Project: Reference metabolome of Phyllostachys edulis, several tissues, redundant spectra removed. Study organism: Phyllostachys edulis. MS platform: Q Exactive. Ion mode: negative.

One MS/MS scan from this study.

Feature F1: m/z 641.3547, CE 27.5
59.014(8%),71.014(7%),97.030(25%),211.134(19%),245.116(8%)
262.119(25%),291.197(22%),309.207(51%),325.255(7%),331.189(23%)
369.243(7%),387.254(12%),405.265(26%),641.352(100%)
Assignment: Best ion formula, uncertain: C33H53O12-.
Peak formulas, by exact mass: 641.352 = C33H53O12- precursor; 405.265 = C24H37O5-; 387.254 = C24H35O4-; 369.243 = C24H33O3-; 325.255 = C23H33O-; 309.207 = C18H29O4-; 291.197 = C18H27O3-; 211.134 = C12H19O3-; 97.030 = C5H5O2-; 71.014 = C3H3O2-; 59.014 = C2H3O2-
Ranked candidates for C33H54O12 [M-H]-: CC(C)(O)CCC(OC1OC(CO)C(O)C(O)C1O)C(C)(O)C1CCC2(O)C3=CC(=O)C4CC(O)C(O)CC4(C)C3CCC12C (0.07); CC(C)(O)CCC(O)C(C)(O)C1CCC2(O)C3=CC(=O)C4CC(OC5OC(CO)C(O)C(O)C5O)C(O)CC4(C)C3CCC12C (0.05); not listed (0.88)
